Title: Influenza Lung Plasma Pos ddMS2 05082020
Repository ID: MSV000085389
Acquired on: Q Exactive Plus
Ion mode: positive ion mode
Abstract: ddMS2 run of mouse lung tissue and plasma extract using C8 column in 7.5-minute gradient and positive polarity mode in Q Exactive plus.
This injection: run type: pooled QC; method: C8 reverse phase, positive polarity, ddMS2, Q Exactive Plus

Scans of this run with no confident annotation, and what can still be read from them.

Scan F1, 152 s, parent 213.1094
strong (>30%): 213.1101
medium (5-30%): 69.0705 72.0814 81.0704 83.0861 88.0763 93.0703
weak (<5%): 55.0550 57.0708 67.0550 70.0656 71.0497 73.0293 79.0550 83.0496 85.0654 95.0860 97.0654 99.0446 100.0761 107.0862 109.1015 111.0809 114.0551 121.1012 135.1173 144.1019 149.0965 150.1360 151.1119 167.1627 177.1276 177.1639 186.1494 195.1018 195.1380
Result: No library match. No formula scored well. Small ions: 85.0654 C5H9O+, 83.0861 C6H11+, 73.0293 C3H5O2+, 71.0497 C4H7O+, 69.0705 C5H9+, 57.0708 C4H9+, 55.0550 C4H7+.

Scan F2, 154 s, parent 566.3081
strong (>30%): 86.0971 [C5H12N+] 184.0737
medium (5-30%): 60.0815 [C3H10N+] 125.0001 566.3101 [precursor]
weak (<5%): 67.0550 71.0737 98.9847 104.1074 109.1018
Result: Best ion formula, uncertain: C24H50NNaO10P+. This ion alone may not settle the call.

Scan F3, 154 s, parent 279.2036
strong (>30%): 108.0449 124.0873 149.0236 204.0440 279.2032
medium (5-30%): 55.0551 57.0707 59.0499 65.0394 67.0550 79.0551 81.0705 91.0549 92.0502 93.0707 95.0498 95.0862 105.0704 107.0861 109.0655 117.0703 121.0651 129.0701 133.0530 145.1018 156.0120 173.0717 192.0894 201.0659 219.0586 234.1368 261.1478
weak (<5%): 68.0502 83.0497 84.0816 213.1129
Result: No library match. No formula scored well. Small ions: 95.0862 C7H11+, 84.0816 C5H10N+, 83.0497 C5H7O+, 81.0705 C6H9+, 79.0551 C6H7+, 68.0502 C4H6N+, 67.0550 C5H7+, 65.0394 C5H5+, 59.0499 C3H7O+, 57.0707 C4H9+, 55.0551 C4H7+.
